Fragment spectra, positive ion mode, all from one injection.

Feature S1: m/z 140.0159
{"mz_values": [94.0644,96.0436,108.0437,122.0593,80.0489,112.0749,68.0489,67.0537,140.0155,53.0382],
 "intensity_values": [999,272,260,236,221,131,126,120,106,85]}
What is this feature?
Ion formula C6H6NOS+; adduct and structure open. A better scan would help confirm this. Much of the strong signal is not assigned to this ion. Eluted at 458 s.

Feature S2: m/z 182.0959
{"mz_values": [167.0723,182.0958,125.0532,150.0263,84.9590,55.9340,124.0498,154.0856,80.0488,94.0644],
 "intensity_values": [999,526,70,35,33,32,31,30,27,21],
 "ann": ["C12H9N+•","C13H12N+ (precursor)","","","","","","","",""]}
What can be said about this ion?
C13H12N+; most likely C13H11N as [M+H]+. No structure assigned. Eluted at 451 s.
Structure candidates for C13H11N [M+H]+, most likely first: 9-methylcarbazole, Cn1c2ccccc2c2ccccc21 6%; 3-Methylcarbazole, Cc1ccc2[nH]c3ccccc3c2c1 4%; other 90%

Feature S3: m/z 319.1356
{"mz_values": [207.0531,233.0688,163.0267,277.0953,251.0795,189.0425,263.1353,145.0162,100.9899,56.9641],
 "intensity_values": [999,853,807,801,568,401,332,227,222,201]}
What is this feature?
Ion formula C12H24NaO8+; adduct and structure open. Another ion of the same compound would help confirm this. Much of the strong signal is not assigned to this ion. Eluted at 469 s.

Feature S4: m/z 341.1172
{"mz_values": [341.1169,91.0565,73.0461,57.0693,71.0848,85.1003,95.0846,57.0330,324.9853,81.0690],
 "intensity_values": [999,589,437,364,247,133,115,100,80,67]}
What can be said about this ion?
Low-mass fragments fit 95.0846 C7H11+, 85.1003 C6H13+, 81.0690 C6H9+, 71.0848 C5H11+, 57.0693 C4H9+, 57.0330 C3H5O+. Formula: undetermined. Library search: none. Eluted at 470 s.

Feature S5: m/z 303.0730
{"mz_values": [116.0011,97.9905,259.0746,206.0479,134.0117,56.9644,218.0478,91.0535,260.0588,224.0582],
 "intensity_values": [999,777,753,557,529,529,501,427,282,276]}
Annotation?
Ion formula C13H16KN2O4+; adduct and structure open. Another ion of the same compound would help confirm this. Eluted at 478 s.

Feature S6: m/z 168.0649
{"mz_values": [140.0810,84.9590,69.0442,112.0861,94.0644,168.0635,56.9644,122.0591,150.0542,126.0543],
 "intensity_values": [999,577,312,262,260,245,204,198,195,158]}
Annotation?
Tentative composition C8H10NO3+. Much of the strong signal is not assigned to this ion. Eluted at 433 s.

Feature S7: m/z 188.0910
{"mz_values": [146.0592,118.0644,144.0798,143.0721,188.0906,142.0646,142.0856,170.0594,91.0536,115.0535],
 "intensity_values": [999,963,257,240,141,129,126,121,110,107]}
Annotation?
Tentative composition C8H14NO4+. Much of the strong signal is not assigned to this ion. Eluted at 434 s.

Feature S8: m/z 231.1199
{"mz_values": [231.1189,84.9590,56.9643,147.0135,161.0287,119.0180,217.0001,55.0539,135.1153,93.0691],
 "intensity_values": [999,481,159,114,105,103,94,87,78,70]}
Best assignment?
Low-mass fragments fit 93.0691 C7H9+, 55.0539 C4H7+. Formula: undetermined. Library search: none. Eluted at 438 s.

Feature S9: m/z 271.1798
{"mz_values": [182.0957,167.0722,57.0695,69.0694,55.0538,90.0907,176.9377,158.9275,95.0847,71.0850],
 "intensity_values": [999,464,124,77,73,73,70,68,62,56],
 "ann": ["C13H12N+ loss of C4H11NO","C12H9N+•","C4H9+","C5H9+","C4H7+","C4H12NO+","","","C7H11+","C5H11+"]}
What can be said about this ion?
[M+H]+ of C17H22N2O; best candidate, uncertain: Doxylamine, CN(C)CCOC(C)(c1ccccc1)c1ccccn1. Eluted at 474 s.
Structure candidates for C17H22N2O [M+H]+, most likely first: Doxylamine, CN(C)CCOC(C)(c1ccccc1)c1ccccn1 68%; other 32%

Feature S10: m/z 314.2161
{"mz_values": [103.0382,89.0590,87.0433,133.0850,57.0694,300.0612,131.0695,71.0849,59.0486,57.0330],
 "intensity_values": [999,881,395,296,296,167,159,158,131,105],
 "ann": ["C4H7O3+","C4H9O2+","C4H7O2+","C6H13O3+","C4H9+","","C6H11O3+","C5H11+","C3H7O+","C3H5O+"]}
Annotation?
Tentative composition C13H32NO7+. Eluted at 471 s.

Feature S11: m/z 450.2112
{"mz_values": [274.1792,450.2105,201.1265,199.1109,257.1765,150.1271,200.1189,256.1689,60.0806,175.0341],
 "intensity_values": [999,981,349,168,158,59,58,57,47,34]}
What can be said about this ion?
C23H32NO8+; most likely C23H31NO8 as [M+H]+. No structure assigned. Eluted at 441 s.

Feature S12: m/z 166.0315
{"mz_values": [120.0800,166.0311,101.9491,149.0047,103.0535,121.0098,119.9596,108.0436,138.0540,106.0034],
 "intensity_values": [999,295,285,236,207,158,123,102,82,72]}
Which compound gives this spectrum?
Ion formula C8H8NOS+; adduct and structure open. May be an in-source fragment. Much of the strong signal is not assigned to this ion. Eluted at 458 s.

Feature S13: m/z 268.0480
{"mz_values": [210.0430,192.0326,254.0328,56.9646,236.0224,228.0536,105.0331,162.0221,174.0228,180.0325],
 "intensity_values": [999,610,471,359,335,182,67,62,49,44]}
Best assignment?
Probably not a sample metabolite as such: calcium adduct ion, CaC10H14NO5+. Eluted at 465 s.

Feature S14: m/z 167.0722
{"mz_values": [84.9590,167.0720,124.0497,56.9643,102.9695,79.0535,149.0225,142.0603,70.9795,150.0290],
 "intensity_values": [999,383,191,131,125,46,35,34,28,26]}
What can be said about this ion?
Probably not a sample metabolite as such: calcium adduct ion, CaC6H13N3+. Eluted at 456 s.

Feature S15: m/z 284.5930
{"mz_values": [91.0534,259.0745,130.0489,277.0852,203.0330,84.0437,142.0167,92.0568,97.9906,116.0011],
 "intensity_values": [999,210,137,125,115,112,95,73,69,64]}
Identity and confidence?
Low-mass fragments fit 84.0437 C4H6NO+. Formula: undetermined. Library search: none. Eluted at 478 s.

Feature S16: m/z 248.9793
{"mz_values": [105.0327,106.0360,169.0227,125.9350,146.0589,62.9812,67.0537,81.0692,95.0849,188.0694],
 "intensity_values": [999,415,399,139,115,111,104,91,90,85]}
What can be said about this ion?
Precursor loses SO3 to 169.0227. Low-mass fragments fit 169.0227 C6H5N2O4+. Formula: undetermined. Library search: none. Eluted at 464 s.

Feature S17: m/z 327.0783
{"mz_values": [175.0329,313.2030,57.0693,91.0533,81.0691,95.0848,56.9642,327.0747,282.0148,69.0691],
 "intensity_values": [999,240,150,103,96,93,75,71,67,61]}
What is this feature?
Tentative composition C25H11O+. May be an in-source fragment. Much of the strong signal is not assigned to this ion. Eluted at 476 s.

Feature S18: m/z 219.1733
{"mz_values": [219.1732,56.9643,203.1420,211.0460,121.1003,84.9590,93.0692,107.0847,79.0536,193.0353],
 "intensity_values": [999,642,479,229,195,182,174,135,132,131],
 "ann": ["C15H23O+ (precursor)","","C14H19O+ loss of CH4","","C9H13+ loss of C6H10O","","C7H9+","C8H11+","C6H7+",""]}
Which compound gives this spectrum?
Ion formula C15H23O+; adduct and structure open. Eluted at 465 s.
Structure candidates for C15H24O2 [M+H-H2O]+, most likely first: 3,5-Di-tert-butyl-4-hydroxybenzyl alcohol, CC(C)(C)c1cc(CO)cc(C(C)(C)C)c1O 28%; other 72%

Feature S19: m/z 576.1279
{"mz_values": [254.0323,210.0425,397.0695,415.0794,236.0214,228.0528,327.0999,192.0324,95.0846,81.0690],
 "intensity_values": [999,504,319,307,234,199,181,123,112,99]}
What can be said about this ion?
Low-mass fragments fit 95.0846 C7H11+, 81.0690 C6H9+. Formula: undetermined. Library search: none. Eluted at 466 s.

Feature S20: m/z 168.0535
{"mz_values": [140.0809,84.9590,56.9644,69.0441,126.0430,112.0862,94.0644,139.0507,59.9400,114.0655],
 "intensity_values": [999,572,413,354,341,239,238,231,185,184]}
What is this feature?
Precursor loses C2H2O to 126.0430. Low-mass fragments fit 94.0644 C6H8N+. Formula: undetermined. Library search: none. Eluted at 471 s.

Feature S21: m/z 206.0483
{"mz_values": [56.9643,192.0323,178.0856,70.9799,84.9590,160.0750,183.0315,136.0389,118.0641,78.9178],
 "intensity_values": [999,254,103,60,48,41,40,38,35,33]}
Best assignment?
Probably not a sample metabolite as such: calcium adduct ion, CaC9H12NO2+. Eluted at 467 s.

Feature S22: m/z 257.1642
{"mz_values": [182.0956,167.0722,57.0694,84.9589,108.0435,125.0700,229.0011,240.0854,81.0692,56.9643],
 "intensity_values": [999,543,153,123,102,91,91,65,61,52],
 "ann": ["C13H12N+ loss of C3H9NO","C12H9N+•","C4H9+","","C6H6NO+","C6H9N2O+","","","C6H9+",""]}
Identity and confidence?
C16H21N2O+; most likely C16H20N2O as [M+H]+. No structure assigned. Eluted at 453 s.
Structure candidates for C16H20N2O [M+H]+, most likely first: N-methyl-2-(1-phenyl-1-pyridin-2-ylethoxy)ethanamine, CNCCOC(C)(c1ccccc1)c1ccccn1 12%; CNCCOC(C)(c1ccccc1)c1ccncc1 (in silico) 3%; CC(OCCCN)(c1ccccc1)c1ccccn1 (in silico) 3%; other 82%

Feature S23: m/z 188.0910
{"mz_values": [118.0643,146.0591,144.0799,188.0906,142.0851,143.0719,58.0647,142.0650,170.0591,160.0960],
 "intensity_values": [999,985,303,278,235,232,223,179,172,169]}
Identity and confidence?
Tentative composition C8H14NO4+. Eluted at 459 s.

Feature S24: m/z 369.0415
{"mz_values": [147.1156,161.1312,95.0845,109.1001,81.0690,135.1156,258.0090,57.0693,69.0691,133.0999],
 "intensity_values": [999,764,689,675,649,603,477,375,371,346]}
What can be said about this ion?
Low-mass fragments fit 161.1312 C12H17+, 147.1156 C11H15+, 135.1156 C10H15+, 133.0999 C10H13+, 109.1001 C8H13+, 95.0845 C7H11+, 81.0690 C6H9+, 69.0691 C5H9+, 57.0693 C4H9+. Formula: undetermined. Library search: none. Eluted at 457 s.

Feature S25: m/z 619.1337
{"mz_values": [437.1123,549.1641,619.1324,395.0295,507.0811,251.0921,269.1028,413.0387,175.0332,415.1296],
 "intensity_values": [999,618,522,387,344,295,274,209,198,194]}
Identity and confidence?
Formula candidates: C26H32KN2O11S+, score 0.15. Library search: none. Eluted at 474 s.

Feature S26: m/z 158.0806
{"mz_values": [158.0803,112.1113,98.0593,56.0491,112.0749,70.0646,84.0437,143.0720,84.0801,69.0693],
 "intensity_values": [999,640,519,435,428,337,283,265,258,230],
 "ann": ["C7H12NO3+ (precursor)","","C5H8NO+ loss of C2H4O2","C3H6N+","C6H10NO+ loss of CH2O2","C4H8N+ loss of C3H4O3","C4H6NO+ loss of C3H6O2","","C5H10N+ loss of C2H2O3","C5H9+ loss of C2H3NO3"]}
What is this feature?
C7H12NO3+; most likely C7H11NO3 as [M+H]+. No structure assigned. Eluted at 454 s.

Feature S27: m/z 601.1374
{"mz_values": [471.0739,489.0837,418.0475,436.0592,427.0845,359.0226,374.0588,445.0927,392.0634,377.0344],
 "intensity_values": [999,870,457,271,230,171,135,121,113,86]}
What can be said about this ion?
Formula candidates: C19H30N4O16P+, score 0.19. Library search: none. Eluted at 477 s.

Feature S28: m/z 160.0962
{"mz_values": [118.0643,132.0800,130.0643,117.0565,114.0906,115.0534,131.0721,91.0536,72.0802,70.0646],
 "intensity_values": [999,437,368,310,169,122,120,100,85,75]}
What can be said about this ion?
Tentative composition C7H14NO3+. May be an in-source fragment. Much of the strong signal is not assigned to this ion. Eluted at 458 s.

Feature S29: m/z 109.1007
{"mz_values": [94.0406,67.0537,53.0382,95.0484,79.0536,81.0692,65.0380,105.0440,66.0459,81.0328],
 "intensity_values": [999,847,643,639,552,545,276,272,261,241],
 "ann": ["","C5H7+ loss of C3H6","C4H5+ loss of C4H8","","C6H7+ loss of C2H6","C6H9+ loss of C2H4","C5H5+ loss of C3H8","","",""]}
What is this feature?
Ion formula C8H13+; adduct and structure open. Eluted at 463 s.

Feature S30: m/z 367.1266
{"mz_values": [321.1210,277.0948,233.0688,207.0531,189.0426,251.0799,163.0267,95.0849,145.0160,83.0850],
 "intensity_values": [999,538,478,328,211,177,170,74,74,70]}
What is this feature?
Precursor loses CH2O2 to 321.1210. Low-mass fragments fit 95.0849 C7H11+, 83.0850 C6H11+. Formula candidates: C12H23N4O7S+, score 0.18; C16H25NaO6P+, score 0.10. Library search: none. Eluted at 470 s.

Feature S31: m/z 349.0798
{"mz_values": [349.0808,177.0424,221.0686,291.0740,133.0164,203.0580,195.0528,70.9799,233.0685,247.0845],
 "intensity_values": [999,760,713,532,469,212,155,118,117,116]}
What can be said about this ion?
Probably not a sample metabolite as such: calcium adduct ion, CaC12H21O9+. Eluted at 467 s.

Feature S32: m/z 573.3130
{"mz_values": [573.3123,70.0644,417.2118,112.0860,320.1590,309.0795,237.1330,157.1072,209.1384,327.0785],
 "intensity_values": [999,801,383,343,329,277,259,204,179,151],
 "ann": ["C27H41N8O6+ (precursor)","C4H8N+","","C5H10N3+","","C10H11N7O5+•","C11H17N4O2+","C6H13N4O+","C10H17N4O+",""]}
Best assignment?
[M+H]+ of C27H40N8O6; a weak lead is NC(N)=NCCCC(N)C(=O)N1CCCC1C(=O)N1CCCC1C(=O)NCC(=O)NC(Cc1ccccc1)C(=O)O or something close to it. Class: Polypeptides. Eluted at 476 s.
Structure candidates for C27H40N8O6 [M+H]+, most likely first: NC(N)=NCCCC(N)C(=O)N1CCCC1C(=O)N1CCCC1C(=O)NCC(=O)NC(Cc1ccccc1)C(=O)O 62%; other 38%

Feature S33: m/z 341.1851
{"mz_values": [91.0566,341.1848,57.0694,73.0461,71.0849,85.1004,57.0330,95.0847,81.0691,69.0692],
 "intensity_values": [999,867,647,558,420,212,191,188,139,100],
 "ann": ["","C20H25N2O3+ (precursor)","C4H9+","","C5H11+","C6H13+","C3H5O+","C7H11+","C6H9+","C5H9+"]}
What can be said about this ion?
Tentative composition C20H25N2O3+. Eluted at 434 s.
Structure candidates for C20H24N2O3 [M+H]+, most likely first: 3-hydroxyquinidine, C=CC1(O)CN2CCC1CC2C(O)c1ccnc2ccc(OC)cc12 48%; other 52%

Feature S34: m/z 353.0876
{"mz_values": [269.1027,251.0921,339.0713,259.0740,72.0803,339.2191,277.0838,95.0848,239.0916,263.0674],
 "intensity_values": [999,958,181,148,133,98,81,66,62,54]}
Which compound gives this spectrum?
Low-mass fragments fit 95.0848 C7H11+, 72.0803 C4H10N+. Formula: undetermined. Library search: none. Eluted at 476 s.

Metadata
Source: Homo sapiens
Instrument: Orbitrap Fusion Lumos
Extract: cold ethanol protein precipitation
Material: plasma (NIST RM 8231 suite)
Method: C18 HSS T3, positive mode
Group: suite 2 material C
Project: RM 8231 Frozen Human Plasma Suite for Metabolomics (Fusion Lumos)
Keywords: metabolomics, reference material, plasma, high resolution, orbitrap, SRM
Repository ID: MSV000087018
